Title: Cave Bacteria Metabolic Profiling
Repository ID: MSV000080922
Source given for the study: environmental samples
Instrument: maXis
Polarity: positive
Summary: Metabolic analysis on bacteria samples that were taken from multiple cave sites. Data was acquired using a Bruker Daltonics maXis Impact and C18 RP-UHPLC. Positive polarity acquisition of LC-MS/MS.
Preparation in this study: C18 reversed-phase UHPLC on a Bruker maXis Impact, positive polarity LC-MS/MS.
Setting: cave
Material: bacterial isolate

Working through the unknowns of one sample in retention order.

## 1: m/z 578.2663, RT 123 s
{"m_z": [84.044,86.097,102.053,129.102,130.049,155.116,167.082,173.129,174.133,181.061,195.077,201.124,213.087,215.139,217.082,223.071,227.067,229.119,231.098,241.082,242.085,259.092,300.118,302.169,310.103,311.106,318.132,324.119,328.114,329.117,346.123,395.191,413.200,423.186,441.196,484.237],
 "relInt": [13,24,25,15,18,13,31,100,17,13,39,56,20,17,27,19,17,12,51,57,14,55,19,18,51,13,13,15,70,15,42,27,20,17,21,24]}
Low-mass fragments fit 102.053 C4H8NO2+, 86.097 C5H12N+.

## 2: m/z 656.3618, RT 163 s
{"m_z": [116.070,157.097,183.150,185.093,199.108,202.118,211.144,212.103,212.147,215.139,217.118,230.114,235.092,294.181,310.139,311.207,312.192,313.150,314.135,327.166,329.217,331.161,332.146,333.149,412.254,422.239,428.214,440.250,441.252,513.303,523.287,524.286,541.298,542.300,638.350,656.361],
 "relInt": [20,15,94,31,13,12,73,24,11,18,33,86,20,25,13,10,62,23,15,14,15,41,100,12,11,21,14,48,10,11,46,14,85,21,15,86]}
Mass differences fit H2O to 638.350. Low-mass fragments fit 116.070 C5H10NO2+.

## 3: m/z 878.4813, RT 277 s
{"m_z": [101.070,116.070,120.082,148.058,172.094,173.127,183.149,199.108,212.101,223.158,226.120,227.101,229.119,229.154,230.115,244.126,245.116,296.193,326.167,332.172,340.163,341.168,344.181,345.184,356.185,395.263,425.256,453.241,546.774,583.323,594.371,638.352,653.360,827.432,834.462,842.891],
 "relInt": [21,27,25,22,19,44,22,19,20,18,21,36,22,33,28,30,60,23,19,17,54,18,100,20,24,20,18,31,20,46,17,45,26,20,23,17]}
Low-mass fragments fit 116.070 C5H10NO2+, 101.070 C4H9N2O+.

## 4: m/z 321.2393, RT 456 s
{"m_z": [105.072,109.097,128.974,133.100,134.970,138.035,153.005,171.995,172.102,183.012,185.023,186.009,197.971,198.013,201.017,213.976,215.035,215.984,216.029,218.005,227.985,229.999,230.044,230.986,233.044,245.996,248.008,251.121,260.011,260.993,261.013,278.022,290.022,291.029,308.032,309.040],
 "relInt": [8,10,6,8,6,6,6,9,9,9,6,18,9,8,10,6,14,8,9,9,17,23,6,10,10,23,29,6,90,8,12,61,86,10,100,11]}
Tentative composition C20H33O3+. A better scan would help confirm this. Much of the strong signal is not assigned to this ion.

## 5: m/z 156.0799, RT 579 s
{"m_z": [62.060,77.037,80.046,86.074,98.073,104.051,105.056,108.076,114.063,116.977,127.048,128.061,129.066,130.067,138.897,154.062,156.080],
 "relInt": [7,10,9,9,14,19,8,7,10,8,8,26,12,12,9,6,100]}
Tentative composition C11H10N+.
